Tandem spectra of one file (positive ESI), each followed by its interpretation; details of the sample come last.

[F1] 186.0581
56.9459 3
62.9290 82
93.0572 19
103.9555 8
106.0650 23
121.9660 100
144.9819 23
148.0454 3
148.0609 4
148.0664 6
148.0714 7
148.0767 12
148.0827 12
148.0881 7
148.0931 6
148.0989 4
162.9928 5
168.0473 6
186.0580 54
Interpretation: Reads as metal adduct ion. (p = 0.51). tR 17.9 min.

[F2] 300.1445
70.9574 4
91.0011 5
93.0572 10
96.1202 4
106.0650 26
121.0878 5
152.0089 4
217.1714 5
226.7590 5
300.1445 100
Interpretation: By mass alone: 106.0650 C7H8N+. Formula candidates: C14H22NO6+ 0.11. tR 17.9 min.

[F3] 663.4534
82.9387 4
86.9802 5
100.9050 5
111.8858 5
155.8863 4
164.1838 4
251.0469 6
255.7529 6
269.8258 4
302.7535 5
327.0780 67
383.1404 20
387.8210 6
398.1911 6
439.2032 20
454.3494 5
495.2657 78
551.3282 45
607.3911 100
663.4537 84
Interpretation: Neutral losses: C4H8 to 607.3911. Formula candidates: C42H64O4P+ 0.59. If right, neutral C42H63O4P, [M+H]+. Under C42H64O4P+: peaks explained: 607.3911 C38H56O4P+, 551.3282 C34H48O4P+, 495.2657 C30H40O4P+, 439.2032 C26H32O4P+, 383.1404 C22H24O4P+, 327.0780 C18H16O4P+, 251.0469 C12H12O4P+. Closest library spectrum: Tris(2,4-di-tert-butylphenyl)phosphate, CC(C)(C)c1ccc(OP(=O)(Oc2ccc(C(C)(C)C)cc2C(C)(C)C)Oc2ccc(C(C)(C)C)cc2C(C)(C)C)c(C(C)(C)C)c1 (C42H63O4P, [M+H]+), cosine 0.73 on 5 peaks; too weak to name it. tR 17.9 min.

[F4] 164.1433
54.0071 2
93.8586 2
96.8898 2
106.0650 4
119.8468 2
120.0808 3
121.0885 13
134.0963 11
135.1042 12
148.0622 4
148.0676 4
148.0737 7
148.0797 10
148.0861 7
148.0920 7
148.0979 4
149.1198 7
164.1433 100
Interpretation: Ion formula C11H18N+; adduct and structure open. tR 17.9 min.

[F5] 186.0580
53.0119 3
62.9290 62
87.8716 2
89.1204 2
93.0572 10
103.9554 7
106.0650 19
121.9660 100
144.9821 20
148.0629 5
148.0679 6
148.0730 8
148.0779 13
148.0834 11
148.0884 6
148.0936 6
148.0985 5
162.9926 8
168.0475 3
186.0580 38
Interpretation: Reads as metal adduct ion. (p = 0.51). tR 18.0 min.

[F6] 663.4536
80.0087 5
116.9160 6
131.0934 5
170.8170 5
190.0213 7
327.0782 57 C18H16O4P+
335.6860 6
352.2105 6
383.1408 17 C22H24O4P+
417.0097 6
439.2036 35 C26H32O4P+
483.3409 6
489.8972 5
490.7051 5
495.2661 100 C30H40O4P+
551.3288 64 C34H48O4P+
607.3913 75 C38H56O4P+
611.4027 5
663.4539 62 C42H64O4P+ precursor
Interpretation: Likely Tris(2,4-di-tert-butylphenyl)phosphate, CC(C)(C)c1ccc(OP(=O)(Oc2ccc(C(C)(C)C)cc2C(C)(C)C)Oc2ccc(C(C)(C)C)cc2C(C)(C)C)c(C(C)(C)C)c1 (C42H63O4P, [M+H]+). Class: Organic phosphoric acids and derivatives. (p = 0.76). tR 18.0 min.
Ranked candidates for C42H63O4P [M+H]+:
  Tris(2,4-di-tert-butylphenyl)phosphate, CC(C)(C)c1ccc(OP(=O)(Oc2ccc(C(C)(C)C)cc2C(C)(C)C)Oc2ccc(C(C)(C)C)cc2C(C)(C)C)c(C(C)(C)C)c1 76%
  tris(3,5-ditert-butylphenyl) phosphate, CC(C)(C)c1cc(OP(=O)(Oc2cc(C(C)(C)C)cc(C(C)(C)C)c2)Oc2cc(C(C)(C)C)cc(C(C)(C)C)c2)cc(C(C)(C)C)c1 4%
  not listed 20%

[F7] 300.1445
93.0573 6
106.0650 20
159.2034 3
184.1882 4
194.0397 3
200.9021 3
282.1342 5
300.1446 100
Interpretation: Neutral losses: H2O to 282.1342. Formula candidates: C14H22NO6+ 0.74. If right, neutral C14H21NO6, [M+H]+. Under C14H22NO6+: peaks explained: 282.1342 C14H20NO5+, 106.0650 C7H8N+. tR 18.0 min.

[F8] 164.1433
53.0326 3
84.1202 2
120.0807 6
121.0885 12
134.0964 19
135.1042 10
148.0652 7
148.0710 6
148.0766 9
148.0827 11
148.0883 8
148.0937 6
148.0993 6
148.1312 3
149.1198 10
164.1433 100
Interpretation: Ion formula C11H18N+; adduct and structure open. tR 18.0 min.

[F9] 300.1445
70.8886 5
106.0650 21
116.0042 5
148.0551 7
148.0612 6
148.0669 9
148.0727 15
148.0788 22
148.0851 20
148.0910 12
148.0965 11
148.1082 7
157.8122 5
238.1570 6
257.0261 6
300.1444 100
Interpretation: By mass alone: 148.1082 C5H14N3O2+, 106.0650 C7H8N+. tR 18.1 min.

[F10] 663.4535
107.0851 5 C8H11+
171.8485 6
192.1857 5
307.7654 6
327.0779 59 C18H16O4P+
334.3445 5
347.1928 6
383.1405 21 C22H24O4P+
400.7562 5
439.2030 32 C26H32O4P+
445.3816 7 C33H49+
487.2547 7
495.2657 100 C30H40O4P+
551.3288 45 C34H48O4P+
607.3911 65 C38H56O4P+
663.4528 57 C42H64O4P+ precursor
Interpretation: Likely Tris(2,4-di-tert-butylphenyl)phosphate, CC(C)(C)c1ccc(OP(=O)(Oc2ccc(C(C)(C)C)cc2C(C)(C)C)Oc2ccc(C(C)(C)C)cc2C(C)(C)C)c(C(C)(C)C)c1 (C42H63O4P, [M+H]+). (p = 0.75). tR 18.1 min.
Ranked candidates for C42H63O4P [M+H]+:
  Tris(2,4-di-tert-butylphenyl)phosphate, CC(C)(C)c1ccc(OP(=O)(Oc2ccc(C(C)(C)C)cc2C(C)(C)C)Oc2ccc(C(C)(C)C)cc2C(C)(C)C)c(C(C)(C)C)c1 75%
  tris(3,5-ditert-butylphenyl) phosphate, CC(C)(C)c1cc(OP(=O)(Oc2cc(C(C)(C)C)cc(C(C)(C)C)c2)Oc2cc(C(C)(C)C)cc(C(C)(C)C)c2)cc(C(C)(C)C)c1 4%
  not listed 21%

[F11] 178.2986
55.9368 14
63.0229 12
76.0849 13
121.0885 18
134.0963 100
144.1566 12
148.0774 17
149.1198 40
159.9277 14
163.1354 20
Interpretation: Unassigned. tR 18.1 min.

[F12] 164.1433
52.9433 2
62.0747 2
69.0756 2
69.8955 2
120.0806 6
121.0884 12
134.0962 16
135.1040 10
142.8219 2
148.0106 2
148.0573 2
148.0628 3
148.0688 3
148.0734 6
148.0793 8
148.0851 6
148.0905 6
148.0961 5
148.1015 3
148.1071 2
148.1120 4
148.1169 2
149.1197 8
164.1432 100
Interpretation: Ion formula C11H18N+; adduct and structure open. tR 18.2 min.

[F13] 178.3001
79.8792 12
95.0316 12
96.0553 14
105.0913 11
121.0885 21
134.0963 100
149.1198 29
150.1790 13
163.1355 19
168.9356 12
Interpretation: No confident match or formula. tR 18.2 min.

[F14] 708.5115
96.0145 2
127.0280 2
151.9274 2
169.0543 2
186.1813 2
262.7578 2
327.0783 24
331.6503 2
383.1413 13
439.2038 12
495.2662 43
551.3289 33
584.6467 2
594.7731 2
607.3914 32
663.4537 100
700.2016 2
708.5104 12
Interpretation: Neutral losses: C2H7N to 663.4537. Formula candidates: C44H71NO4P+ 0.26. tR 18.2 min.

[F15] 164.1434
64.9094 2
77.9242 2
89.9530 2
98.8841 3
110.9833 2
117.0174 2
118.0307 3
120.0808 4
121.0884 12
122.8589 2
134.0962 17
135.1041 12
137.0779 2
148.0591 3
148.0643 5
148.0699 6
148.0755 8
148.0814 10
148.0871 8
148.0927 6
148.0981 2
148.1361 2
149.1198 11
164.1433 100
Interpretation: Ion formula C11H18N+; adduct and structure open. This scan alone may not settle the call. tR 18.2 min.

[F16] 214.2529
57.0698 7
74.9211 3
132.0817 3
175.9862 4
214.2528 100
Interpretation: Ion formula C14H32N+; adduct and structure open. tR 18.2 min.

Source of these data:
Instrument: Orbitrap Fusion Lumos
Preparation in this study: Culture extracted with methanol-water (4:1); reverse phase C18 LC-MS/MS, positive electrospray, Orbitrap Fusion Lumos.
Sample: strain: BL21(DE3); run type: medium control; extract: methanol-water (4:1); genotype: expressing Bifidobacterium bile salt hydrolase; bile acid set: unconjugated (CD); method: C18 reverse phase, positive ESI, Orbitrap Fusion Lumos; material: bacterial culture
Project: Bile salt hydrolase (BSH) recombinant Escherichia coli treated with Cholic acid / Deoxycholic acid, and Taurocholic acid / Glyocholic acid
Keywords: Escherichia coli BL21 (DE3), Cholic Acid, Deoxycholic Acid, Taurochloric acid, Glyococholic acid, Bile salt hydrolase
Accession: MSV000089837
